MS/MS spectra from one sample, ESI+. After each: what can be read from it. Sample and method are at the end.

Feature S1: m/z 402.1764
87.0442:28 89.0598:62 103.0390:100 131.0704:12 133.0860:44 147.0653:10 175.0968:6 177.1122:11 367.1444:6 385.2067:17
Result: Ion formula probably C18H28NO9+. tR 214 s.
Annotated peaks: 87.0442: C4H7O2+; 89.0598: C4H9O2+; 103.0390: C4H7O3+; 131.0704: C6H11O3+; 133.0860: C6H13O3+; 147.0653: C6H11O4+; 175.0968: C8H15O4+; 177.1122: C8H17O4+

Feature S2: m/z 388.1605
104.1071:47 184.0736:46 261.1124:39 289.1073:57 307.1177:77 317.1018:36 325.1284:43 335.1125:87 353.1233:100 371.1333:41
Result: Neutral losses: NH3 to 371.1333, H2O + NH3 to 353.1233. Formula candidates: C17H26NO9+ (79% of fragment height). If C17H26NO9+: assigned ions: 371.1333 C17H23O9+, 353.1233 C17H21O8+, 335.1125 C17H19O7+, 325.1284 C16H21O7+, 317.1018 C17H17O6+, 307.1177 C16H19O6+, 289.1073 C16H17O5+, 261.1124 C15H17O4+. tR 217 s.

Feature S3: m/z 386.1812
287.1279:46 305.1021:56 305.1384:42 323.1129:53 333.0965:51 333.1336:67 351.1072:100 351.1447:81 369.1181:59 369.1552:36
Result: C18H28NO8+; most likely C18H24O8 as [M+NH4]+. No structure assigned. tR 218 s.
Annotated peaks: 287.1279: C17H19O4+; 305.1021: C16H17O6+; 305.1384: C17H21O5+; 323.1129: C16H19O7+; 333.1336: C18H21O6+; 351.1447: C18H23O7+; 369.1552: C18H25O8+

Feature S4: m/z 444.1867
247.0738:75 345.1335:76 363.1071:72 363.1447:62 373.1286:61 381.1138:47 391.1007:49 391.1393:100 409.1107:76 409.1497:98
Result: Neutral losses: H2O + NH3 to 409.1497. tR 219 s.

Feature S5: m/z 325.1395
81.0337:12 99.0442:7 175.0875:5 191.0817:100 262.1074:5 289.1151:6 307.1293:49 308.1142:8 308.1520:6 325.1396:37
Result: [M+H]+ of C15H20N2O6; probably Quinoxalinedione + 2Methyl +, Cc1cc2[nH]c(=O)c(=O)n(CC(O)C(O)C(O)CO)c2cc1C or a near isomer. tR 219 s.
Chance of each structure for C15H20N2O6 [M+H]+: Quinoxalinedione + 2Methyl +, Cc1cc2[nH]c(=O)c(=O)n(CC(O)C(O)C(O)CO)c2cc1C: 27%; none of these: 73%
Annotated peaks: 81.0337: C5H5O+; 99.0442: C5H7O2+; 175.0875: C10H11N2O+; 191.0817: C10H11N2O2+; 262.1074: C14H16NO4+; 307.1293: C15H19N2O5+; 325.1396: C15H21N2O6+ (precursor)

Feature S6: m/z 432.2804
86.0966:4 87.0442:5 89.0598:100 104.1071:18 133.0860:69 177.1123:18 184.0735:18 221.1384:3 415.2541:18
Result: [M+NH4]+ of C18H38O10, probably Nonaethylene glycol, OCCOCCOCCOCCOCCOCCOCCOCCOCCO. Class: Organooxygen compounds. tR 220 s.
Chance of each structure for C18H38O10 [M+NH4]+: Nonaethylene glycol, OCCOCCOCCOCCOCCOCCOCCOCCOCCO: 86%; none of these: 14%
Annotated peaks: 87.0442: C4H7O2+; 89.0598: C4H9O2+ (piece *CCOCCO); 133.0860: C6H13O3+ (piece *CCOCCOCCO); 177.1123: C8H17O4+ (piece *CCOCCOCCOCCO); 184.0735: C9H12O4+•; 415.2541: C18H39O10+

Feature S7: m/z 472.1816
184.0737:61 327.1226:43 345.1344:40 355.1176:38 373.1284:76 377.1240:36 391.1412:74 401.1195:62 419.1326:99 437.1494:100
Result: No annotation. tR 224 s.

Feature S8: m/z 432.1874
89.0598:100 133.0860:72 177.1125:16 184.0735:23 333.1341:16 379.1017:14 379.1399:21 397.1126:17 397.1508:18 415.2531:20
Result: Ion formula probably C19H30NO10+. tR 225 s.
Annotated peaks: 89.0598: C4H9O2+; 133.0860: C6H13O3+; 177.1125: C8H17O4+; 184.0735: C9H12O4+•; 333.1341: C18H21O6+; 379.1399: C19H23O8+; 397.1508: C19H25O9+

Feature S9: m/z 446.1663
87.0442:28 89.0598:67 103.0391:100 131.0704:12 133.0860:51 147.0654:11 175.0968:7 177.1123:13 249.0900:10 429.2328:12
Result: C19H28NO11+; most likely C19H24O11 as [M+NH4]+. No structure assigned. tR 229 s.
Annotated peaks: 87.0442: C4H7O2+; 89.0598: C4H9O2+; 103.0391: C4H7O3+; 131.0704: C6H11O3+; 133.0860: C6H13O3+; 147.0654: C6H11O4+; 175.0968: C8H15O4+; 177.1123: C8H17O4+

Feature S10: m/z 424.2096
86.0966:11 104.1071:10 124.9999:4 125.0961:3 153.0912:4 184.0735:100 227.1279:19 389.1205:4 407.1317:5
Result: C18H35NO8P+; most likely C18H34NO8P as [M+H]+. No structure assigned. Class: Glycerophospholipids. tR 231 s.
Annotated peaks: 86.0966: C5H12N+; 104.1071: C5H14NO+; 124.9999: C2H6O4P+; 153.0912: C9H13O2+; 184.0735: C5H15NO4P+; 227.1279: C12H19O4+

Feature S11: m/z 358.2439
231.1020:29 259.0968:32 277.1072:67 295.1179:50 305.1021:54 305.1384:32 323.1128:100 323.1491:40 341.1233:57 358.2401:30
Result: The ion is C15H36NO8+. Much of the strong signal is not assigned to this ion. tR 233 s.

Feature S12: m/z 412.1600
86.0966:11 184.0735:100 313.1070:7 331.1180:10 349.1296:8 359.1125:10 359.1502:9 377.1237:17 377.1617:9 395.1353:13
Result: Neutral losses: H2O + NH3 to 377.1237. Formula candidates: C19H26NO9+ (64% of fragment height). If C19H26NO9+: fragments: 377.1237 C19H21O8+, 359.1125 C19H19O7+, 331.1180 C18H19O6+, 313.1070 C18H17O5+, 86.0966 C5H12N+. tR 235 s.

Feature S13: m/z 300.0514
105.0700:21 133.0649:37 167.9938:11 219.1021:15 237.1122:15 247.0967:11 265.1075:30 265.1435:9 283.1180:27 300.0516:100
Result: Ion formula probably C16H14NOS2+. This scan alone may not settle the call. tR 236 s.

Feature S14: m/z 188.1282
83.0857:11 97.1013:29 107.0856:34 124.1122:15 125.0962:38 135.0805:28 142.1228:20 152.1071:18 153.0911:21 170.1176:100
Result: [M+H]+ of C9H17NO3; best candidate, uncertain: 9-amino-9-oxononanoic acid, NC(=O)CCCCCCCC(=O)O. Class: Fatty Acyls. tR 238 s.
Chance of each structure for C9H17NO3 [M+H]+: 9-amino-9-oxononanoic acid, NC(=O)CCCCCCCC(=O)O: 53%; 8-amino-7-oxononanoic acid, CC(N)C(=O)CCCCCC(=O)O: 7%; 8-amino-2-methyl-8-oxooctanoic acid, CC(CCCCCC(N)=O)C(=O)O: 5%; none of these: 35%
Annotated peaks: 83.0857: C6H11+; 97.1013: C7H13+; 107.0856: C8H11+; 124.1122: C8H14N+; 125.0962: C8H13O+; 135.0805: C9H11O+; 142.1228: C8H16NO+; 152.1071: C9H14NO+; 153.0911: C9H13O2+; 170.1176: C9H16NO2+

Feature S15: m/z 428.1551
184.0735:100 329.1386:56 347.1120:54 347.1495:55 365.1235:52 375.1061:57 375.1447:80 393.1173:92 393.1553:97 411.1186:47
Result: Neutral losses: H2O + NH3 to 393.1173. tR 242 s.

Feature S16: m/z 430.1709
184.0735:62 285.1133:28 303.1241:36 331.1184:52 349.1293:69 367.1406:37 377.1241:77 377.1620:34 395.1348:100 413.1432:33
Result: Neutral losses: H2O + NH3 to 395.1348. tR 245 s.

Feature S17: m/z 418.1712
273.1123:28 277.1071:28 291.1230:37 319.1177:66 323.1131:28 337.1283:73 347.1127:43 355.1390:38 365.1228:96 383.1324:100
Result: C18H28NO10+; most likely C18H24O10 as [M+NH4]+. No structure assigned. tR 246 s.
Annotated peaks: 273.1123: C16H17O4+; 277.1071: C15H17O5+; 291.1230: C16H19O5+; 319.1177: C17H19O6+; 323.1131: C16H19O7+; 337.1283: C17H21O7+; 347.1127: C18H19O7+; 355.1390: C17H23O8+; 365.1228: C18H21O8+

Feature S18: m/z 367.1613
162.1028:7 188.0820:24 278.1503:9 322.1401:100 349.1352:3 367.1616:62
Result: Ion formula probably C16H23N4O6+. tR 248 s.
Annotated peaks: 162.1028: C9H12N3+; 188.0820: C10H10N3O+; 278.1503: C14H20N3O3+; 322.1401: C15H20N3O5+; 367.1616: C16H23N4O6+ (precursor)

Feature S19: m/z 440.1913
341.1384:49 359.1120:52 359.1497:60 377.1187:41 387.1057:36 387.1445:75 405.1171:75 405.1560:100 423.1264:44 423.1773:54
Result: C21H30NO9+; most likely C21H26O9 as [M+NH4]+. No structure assigned. tR 249 s.
Annotated peaks: 341.1384: C20H21O5+; 359.1120: C19H19O7+; 359.1497: C20H23O6+; 387.1445: C21H23O7+

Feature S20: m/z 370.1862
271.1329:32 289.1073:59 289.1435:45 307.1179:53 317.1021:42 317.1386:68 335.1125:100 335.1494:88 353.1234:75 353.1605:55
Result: C18H28NO7+; most likely C18H24O7 as [M+NH4]+. No structure assigned. tR 251 s.
Annotated peaks: 271.1329: C17H19O3+; 289.1073: C16H17O5+; 289.1435: C17H21O4+; 307.1179: C16H19O6+; 317.1386: C18H21O5+; 335.1494: C18H23O6+; 353.1605: C18H25O7+

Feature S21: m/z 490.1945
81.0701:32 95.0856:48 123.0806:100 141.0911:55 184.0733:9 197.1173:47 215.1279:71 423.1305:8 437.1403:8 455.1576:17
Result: Neutral losses: H2O + NH3 to 455.1576. Fragments with one fitting formula: 141.0911 C8H13O2+, 123.0806 C8H11O+, 95.0856 C7H11+, 81.0701 C6H9+. tR 252 s.

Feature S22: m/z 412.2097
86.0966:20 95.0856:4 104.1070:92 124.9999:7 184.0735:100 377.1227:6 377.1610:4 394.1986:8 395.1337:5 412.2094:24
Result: A weak lead: LPC 9:1;O, C17H34NO8P, [M+H]+. tR 253 s.
Annotated peaks: 86.0966: C5H12N+; 95.0856: C7H11+; 104.1070: C5H14NO+; 124.9999: C2H6O4P+; 184.0735: C5H15NO4P+; 394.1986: C17H33NO7P+; 412.2094: C17H35NO8P+ (precursor)

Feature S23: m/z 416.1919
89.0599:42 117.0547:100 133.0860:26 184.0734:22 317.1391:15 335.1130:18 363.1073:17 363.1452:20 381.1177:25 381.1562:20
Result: C19H30NO9+; most likely C19H26O9 as [M+NH4]+. No structure assigned. This scan alone may not settle the call. tR 253 s.
Annotated peaks: 89.0599: C4H9O2+; 117.0547: C5H9O3+; 133.0860: C6H13O3+; 184.0734: C9H12O4+•; 317.1391: C18H21O5+; 335.1130: C17H19O7+

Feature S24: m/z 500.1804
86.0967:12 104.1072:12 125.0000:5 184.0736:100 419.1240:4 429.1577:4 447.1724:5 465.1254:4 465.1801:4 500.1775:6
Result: Fragments with one fitting formula: 104.1072 C5H14NO+, 86.0967 C5H12N+. tR 257 s.

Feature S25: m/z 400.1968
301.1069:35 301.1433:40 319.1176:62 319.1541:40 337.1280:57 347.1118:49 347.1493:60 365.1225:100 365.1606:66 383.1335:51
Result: The ion is C19H30NO8+. tR 266 s.
Annotated peaks: 301.1069: C17H17O5+; 301.1433: C18H21O4+; 319.1176: C17H19O6+; 319.1541: C18H23O5+; 337.1280: C17H21O7+; 347.1493: C19H23O6+; 365.1606: C19H25O7+

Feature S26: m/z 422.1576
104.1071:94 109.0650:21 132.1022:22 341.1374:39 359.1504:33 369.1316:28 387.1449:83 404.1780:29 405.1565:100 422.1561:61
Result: Fragments with one fitting formula: 132.1022 C6H14NO2+, 109.0650 C7H9O+, 104.1071 C5H14NO+. Possible markers: 104.1071 (choline). tR 266 s.

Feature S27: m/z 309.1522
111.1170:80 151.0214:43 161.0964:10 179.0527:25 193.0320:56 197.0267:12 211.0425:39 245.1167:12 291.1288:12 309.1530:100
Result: C17H25O3S+; most likely C17H24O3S as [M+H]+. No structure assigned. This scan alone may not settle the call. tR 268 s.
Annotated peaks: 111.1170: C8H15+; 151.0214: C8H7OS+; 161.0964: C11H13O+; 179.0527: C10H11OS+; 193.0320: C10H9O2S+; 197.0267: C9H9O3S+; 211.0425: C10H11O3S+; 245.1167: C15H17O3+; 309.1530: C17H25O3S+ (precursor)

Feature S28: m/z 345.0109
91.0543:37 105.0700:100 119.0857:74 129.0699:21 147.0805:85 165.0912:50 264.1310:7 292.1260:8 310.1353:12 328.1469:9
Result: Fragments with one fitting formula: 129.0699 C10H9+, 119.0857 C9H11+, 105.0700 C8H9+, 91.0543 C7H7+. Possible markers: 91.0543 (benzyl or tropylium). tR 269 s.

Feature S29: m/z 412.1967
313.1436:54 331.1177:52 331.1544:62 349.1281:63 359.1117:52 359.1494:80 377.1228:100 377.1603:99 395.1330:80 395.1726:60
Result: C20H30NO8+; most likely C20H26O8 as [M+NH4]+. No structure assigned. tR 270 s.
Annotated peaks: 313.1436: C19H21O4+; 331.1177: C18H19O6+; 331.1544: C19H23O5+; 349.1281: C18H21O7+; 359.1494: C20H23O6+; 377.1603: C20H25O7+

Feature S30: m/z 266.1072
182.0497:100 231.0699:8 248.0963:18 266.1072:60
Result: [M+H]+ of C11H15N5OS, probably CSc1nc(NCC=C(C)CO)c2[nH]cnc2n1. Class: Imidazopyrimidines. tR 272 s.
Chance of each structure for C11H15N5OS [M+H]+: CSc1nc(NCC=C(C)CO)c2[nH]cnc2n1: 80%; none of these: 20%
Annotated peaks: 182.0497: C6H8N5S+ (piece *Nc1nc(SC)nc2nc[nH]c12); 231.0699: C11H11N4S+; 248.0963: C11H14N5S+; 266.1072: C11H16N5OS+ (precursor)

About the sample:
Source given for the study: Ocean Environmental Samples
Acquired on: Q Exactive
Sample: method: Q Exactive
Project: 220420 EcoHABMBARI0421 EnvMetabOrbi
Keywords: Ocean
